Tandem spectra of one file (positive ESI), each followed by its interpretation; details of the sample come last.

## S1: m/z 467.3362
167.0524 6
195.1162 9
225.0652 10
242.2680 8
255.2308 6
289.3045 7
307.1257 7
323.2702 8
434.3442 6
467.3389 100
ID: Ion formula probably C27H47O6+. This scan alone may not settle the call. tR 508 s.

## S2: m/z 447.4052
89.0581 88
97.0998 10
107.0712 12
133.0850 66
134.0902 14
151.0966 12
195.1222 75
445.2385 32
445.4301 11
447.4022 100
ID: The ion is C26H55O5+. This scan alone may not settle the call. tR 510 s.

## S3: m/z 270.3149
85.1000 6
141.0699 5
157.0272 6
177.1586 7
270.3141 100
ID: Ion formula probably C18H40N+. tR 512 s.

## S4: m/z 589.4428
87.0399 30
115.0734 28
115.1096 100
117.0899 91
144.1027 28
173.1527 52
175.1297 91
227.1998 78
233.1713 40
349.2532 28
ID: Ion formula probably C36H61O6+. This scan alone may not settle the call. Much of the strong signal is not assigned to this ion. tR 513 s.

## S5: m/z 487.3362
263.0832 76 C14H16O3P+
264.0906 12 C14H17O3P+•
319.1534 27
320.1541 20 C18H25O3P+•
375.2071 100 C22H32O3P+
376.2190 22
431.2714 72 C26H40O3P+ loss of C4H8
432.2817 15
433.2908 10
487.3347 98 precursor
ID: Ion formula probably C30H48O3P+. This scan alone may not settle the call. Estimated probability 0.87. tR 513 s.
Candidates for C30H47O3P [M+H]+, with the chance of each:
- bis(2,4-ditert-butylphenyl) ethyl phosphite, CCOP(Oc1ccc(C(C)(C)C)cc1C(C)(C)C)Oc1ccc(C(C)(C)C)cc1C(C)(C)C: 0.11
- something else: 0.89

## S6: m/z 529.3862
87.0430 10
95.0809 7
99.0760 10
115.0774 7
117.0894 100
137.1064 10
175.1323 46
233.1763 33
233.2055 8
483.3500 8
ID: Ion formula probably C33H53O5+. This scan alone may not settle the call. Much of the strong signal is not assigned to this ion. tR 513 s.

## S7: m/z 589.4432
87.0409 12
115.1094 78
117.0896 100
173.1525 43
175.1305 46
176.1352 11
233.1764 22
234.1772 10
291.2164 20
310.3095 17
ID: Ion formula probably C36H61O6+. This scan alone may not settle the call. tR 515 s.

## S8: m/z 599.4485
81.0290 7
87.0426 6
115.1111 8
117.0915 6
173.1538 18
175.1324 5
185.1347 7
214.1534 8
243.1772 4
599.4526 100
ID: Small ions: 173.1538 C10H21O2+, 117.0915 C6H13O2+. tR 516 s.

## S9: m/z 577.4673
86.0579 19
111.0835 5
117.0879 13
131.0970 7
144.1031 12
175.1296 7
202.1432 7
233.1712 11
339.3270 100 C22H43O2+
340.3315 28
ID: Ion formula probably C32H65O8+. This scan alone may not settle the call. Estimated probability 0.81. tR 517 s.
Candidates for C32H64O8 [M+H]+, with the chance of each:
- CCCCCCCCCCCCCCCCCC(=O)OCCCCOCCOCCOCCOCCOCCO: 0.10
- CCCCCCCCC=CCCCCCCCCOCCOCCOCCOCCOCCOCCOCCO: 0.03
- something else: 0.87

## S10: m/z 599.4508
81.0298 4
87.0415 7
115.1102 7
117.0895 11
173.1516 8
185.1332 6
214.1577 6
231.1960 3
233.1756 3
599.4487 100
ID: Ion formula probably C32H64NaO8+. This scan alone may not settle the call. tR 517 s.

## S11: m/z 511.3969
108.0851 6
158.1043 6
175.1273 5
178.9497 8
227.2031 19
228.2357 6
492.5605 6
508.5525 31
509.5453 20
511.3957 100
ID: Ion formula probably C28H56NaO6+. This scan alone may not settle the call. tR 520 s.

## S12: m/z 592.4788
117.0546 25 C5H9O3+
117.0874 40
175.1302 29
199.1679 98 C12H23O2+
227.2003 100 C14H27O2+
228.1980 22
233.1827 14
310.3082 32 C20H40NO+
311.3061 12
592.4774 57 precursor
ID: Ion formula probably C32H66NO8+. Another ion of the same compound would help confirm this. Estimated probability 0.73. tR 520 s.

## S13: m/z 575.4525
157.1026 7
171.1385 45 C10H19O2+
199.1698 78 C12H23O2+
200.1763 14
227.1992 100 C14H27O2+
228.2023 19
233.1705 8
255.2318 52 C16H31O2+
399.4157 6
448.1880 6
ID: Tentatively CCCCCCCCCCCC(=O)OCCOCCOCCOCCOCCOC(=O)CCCCCCCCC or a related isomer (C32H62O8, [M+H]+). Likely class: Glycerolipids. Estimated probability 0.68. tR 521 s.
Candidates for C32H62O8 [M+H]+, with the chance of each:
- CCCCCCCCCCCC(=O)OCCOCCOCCOCCOCCOC(=O)CCCCCCCCC: 0.68
- something else: 0.32

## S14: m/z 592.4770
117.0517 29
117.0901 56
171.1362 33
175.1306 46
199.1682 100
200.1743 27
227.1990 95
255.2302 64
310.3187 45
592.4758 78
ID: Ion formula probably C32H66NO8+. Another ion of the same compound would help confirm this. tR 521 s.

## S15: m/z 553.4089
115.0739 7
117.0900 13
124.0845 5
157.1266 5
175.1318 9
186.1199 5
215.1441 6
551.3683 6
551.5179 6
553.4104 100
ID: Ion formula probably C30H58NaO7+. Another ion of the same compound would help confirm this. tR 524 s.

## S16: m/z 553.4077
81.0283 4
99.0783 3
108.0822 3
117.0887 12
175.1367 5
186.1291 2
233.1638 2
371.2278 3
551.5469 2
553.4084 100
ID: Ion formula probably C30H58NaO7+. Another ion of the same compound would help confirm this. tR 524 s.

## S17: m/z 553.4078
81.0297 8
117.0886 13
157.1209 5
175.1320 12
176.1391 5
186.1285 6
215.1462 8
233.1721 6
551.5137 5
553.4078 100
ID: Ion formula probably C30H58NaO7+. Another ion of the same compound would help confirm this. tR 525 s.

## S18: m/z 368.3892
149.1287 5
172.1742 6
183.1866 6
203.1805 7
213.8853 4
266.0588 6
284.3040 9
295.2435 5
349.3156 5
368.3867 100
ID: The ion is C24H50NO+. This scan alone may not settle the call. tR 529 s.

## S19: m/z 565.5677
117.0884 23
175.1317 17
281.2985 25
282.2802 100 C18H36NO+
283.2825 19
299.3058 26 C18H39N2O+
310.3114 92 C20H40NO+
311.3136 26
327.3267 15 C21H43O2+
565.5629 75 precursor
ID: Ion formula probably C36H73N2O2+. This scan alone may not settle the call. Estimated probability 0.82. tR 531 s.
Candidates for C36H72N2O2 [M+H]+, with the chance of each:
- N-[2-(hexadecanoylamino)ethyl]octadecanamide, CCCCCCCCCCCCCCCCCC(=O)NCCNC(=O)CCCCCCCCCCCCCCC: 0.23
- N-[4-(hexadecanoylamino)butyl]hexadecanamide, CCCCCCCCCCCCCCCC(=O)NCCCCNC(=O)CCCCCCCCCCCCCCC: 0.04
- something else: 0.73

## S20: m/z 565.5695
175.1340 46
233.1706 19
281.2931 17 C18H37N2+
282.2799 70 C18H36NO+
283.2849 21
299.3056 18 C18H39N2O+
310.3090 85 C20H40NO+
311.3113 29
327.3372 35 C20H43N2O+
565.5646 100 precursor
ID: Likely N-[2-(hexadecanoylamino)ethyl]octadecanamide, CCCCCCCCCCCCCCCCCC(=O)NCCNC(=O)CCCCCCCCCCCCCCC or a close isomer (C36H72N2O2, [M+H]+). Likely class: Fatty Acyls. This scan alone may not settle the call. Estimated probability 0.73. tR 532 s.
Candidates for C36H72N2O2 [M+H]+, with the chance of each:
- N-[2-(hexadecanoylamino)ethyl]octadecanamide, CCCCCCCCCCCCCCCCCC(=O)NCCNC(=O)CCCCCCCCCCCCCCC: 0.73
- something else: 0.27

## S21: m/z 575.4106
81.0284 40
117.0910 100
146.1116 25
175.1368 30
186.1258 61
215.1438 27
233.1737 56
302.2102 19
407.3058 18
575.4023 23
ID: Unknown. tR 533 s.

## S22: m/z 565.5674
117.0896 19
175.1335 16
281.2948 12 C18H37N2+
282.2791 69 C18H36NO+
283.2835 14
299.3049 15 C18H39N2O+
310.3108 61 C20H40NO+
311.3143 10
327.3365 16 C20H43N2O+
565.5679 100 precursor
ID: Likely N-[2-(hexadecanoylamino)ethyl]octadecanamide, CCCCCCCCCCCCCCCCCC(=O)NCCNC(=O)CCCCCCCCCCCCCCC or a close isomer (C36H72N2O2, [M+H]+). Likely class: Fatty Acyls. Estimated probability 0.78. tR 537 s.
Candidates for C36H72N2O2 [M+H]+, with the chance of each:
- N-[2-(hexadecanoylamino)ethyl]octadecanamide, CCCCCCCCCCCCCCCCCC(=O)NCCNC(=O)CCCCCCCCCCCCCCC: 0.78
- something else: 0.22

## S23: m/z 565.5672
117.0899 19 C6H13O2+
175.1327 12
282.2786 72 C18H36NO+
283.2818 14
299.3062 19 C18H39N2O+
309.3265 12 C20H41N2+
310.3100 82 C20H40NO+
311.3142 17
327.3358 16 C20H43N2O+
565.5670 100 precursor
ID: Likely N-[2-(hexadecanoylamino)ethyl]octadecanamide, CCCCCCCCCCCCCCCCCC(=O)NCCNC(=O)CCCCCCCCCCCCCCC or a close isomer (C36H72N2O2, [M+H]+). Likely class: Fatty Acyls. Estimated probability 0.78. tR 538 s.
Candidates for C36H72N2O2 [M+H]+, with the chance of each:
- N-[2-(hexadecanoylamino)ethyl]octadecanamide, CCCCCCCCCCCCCCCCCC(=O)NCCNC(=O)CCCCCCCCCCCCCCC: 0.78
- something else: 0.22

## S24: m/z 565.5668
117.0902 10 C6H13O2+
281.2946 10 C18H37N2+
282.2794 70 C18H36NO+
283.2826 11
299.3057 16 C18H39N2O+
309.3255 12 C20H41N2+
310.3104 64 C20H40NO+
311.3132 16
327.3383 14 C20H43N2O+
565.5668 100 precursor
ID: Likely N-[2-(hexadecanoylamino)ethyl]octadecanamide, CCCCCCCCCCCCCCCCCC(=O)NCCNC(=O)CCCCCCCCCCCCCCC or a close isomer (C36H72N2O2, [M+H]+). Estimated probability 0.72. tR 539 s.
Candidates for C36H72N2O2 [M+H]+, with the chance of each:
- N-[2-(hexadecanoylamino)ethyl]octadecanamide, CCCCCCCCCCCCCCCCCC(=O)NCCNC(=O)CCCCCCCCCCCCCCC: 0.72
- something else: 0.28

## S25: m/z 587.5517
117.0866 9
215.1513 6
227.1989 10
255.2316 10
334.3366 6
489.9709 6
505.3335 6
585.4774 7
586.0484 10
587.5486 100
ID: Ion formula probably C36H72N2NaO2+. Another ion of the same compound would help confirm this. tR 539 s.

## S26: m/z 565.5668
117.0898 7 C6H13O2+
281.2953 11 C18H37N2+
282.2791 64 C18H36NO+
283.2823 13
299.3061 13 C18H39N2O+
309.3263 14 C20H41N2+
310.3108 66 C20H40NO+
311.3137 15
327.3373 11 C20H43N2O+
565.5668 100 precursor
ID: Likely N-[2-(hexadecanoylamino)ethyl]octadecanamide, CCCCCCCCCCCCCCCCCC(=O)NCCNC(=O)CCCCCCCCCCCCCCC or a close isomer (C36H72N2O2, [M+H]+). Likely class: Fatty Acyls. Estimated probability 0.73. tR 539 s.
Candidates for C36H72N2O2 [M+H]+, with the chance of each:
- N-[2-(hexadecanoylamino)ethyl]octadecanamide, CCCCCCCCCCCCCCCCCC(=O)NCCNC(=O)CCCCCCCCCCCCCCC: 0.73
- something else: 0.27

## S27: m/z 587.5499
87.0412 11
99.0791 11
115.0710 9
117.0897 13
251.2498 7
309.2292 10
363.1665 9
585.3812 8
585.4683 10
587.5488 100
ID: Ion formula probably C36H72N2NaO2+. Another ion of the same compound would help confirm this. tR 539 s.

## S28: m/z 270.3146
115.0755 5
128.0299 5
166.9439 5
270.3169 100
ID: Ion formula probably C18H40N+. This scan alone may not settle the call. tR 543 s.

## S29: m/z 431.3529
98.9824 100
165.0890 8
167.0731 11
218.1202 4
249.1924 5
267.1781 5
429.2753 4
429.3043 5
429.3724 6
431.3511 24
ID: The ion is C28H47O3+. This scan alone may not settle the call. Much of the strong signal is not assigned to this ion. tR 547 s.

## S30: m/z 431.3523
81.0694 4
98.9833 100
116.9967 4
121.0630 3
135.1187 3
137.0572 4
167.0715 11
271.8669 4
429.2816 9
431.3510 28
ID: The ion is C28H47O3+. This scan alone may not settle the call. Much of the strong signal is not assigned to this ion. tR 548 s.

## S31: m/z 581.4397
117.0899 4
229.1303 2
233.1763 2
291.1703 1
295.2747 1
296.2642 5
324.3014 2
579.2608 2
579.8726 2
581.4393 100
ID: Ion formula probably C32H62NaO7+. This scan alone may not settle the call. tR 550 s.

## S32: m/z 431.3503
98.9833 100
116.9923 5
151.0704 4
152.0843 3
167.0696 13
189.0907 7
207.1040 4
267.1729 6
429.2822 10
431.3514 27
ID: Ion formula probably C28H47O3+. This scan alone may not settle the call. Much of the strong signal is not assigned to this ion. tR 550 s.

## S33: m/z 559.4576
87.0413 18
117.0942 9
124.0697 8
124.0918 9
203.1270 7 C10H19O4+
227.0750 11
227.2001 100 C14H27O2+
228.2045 14
255.2303 16 C16H31O2+
367.3543 9 C24H47O2+
ID: Ion formula probably C32H63O7+. Estimated probability 0.81. tR 551 s.

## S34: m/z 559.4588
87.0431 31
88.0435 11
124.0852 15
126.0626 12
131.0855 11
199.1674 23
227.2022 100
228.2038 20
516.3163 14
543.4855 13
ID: Ion formula probably C32H63O7+. tR 551 s.

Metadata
Organism or sample type: Homo sapiens
Mass spectrometer: maXis
Study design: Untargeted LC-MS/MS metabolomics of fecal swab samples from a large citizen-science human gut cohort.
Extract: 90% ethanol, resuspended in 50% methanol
Material: feces
Clinical group: healthy
Dataset: AmericanGut3K dataset
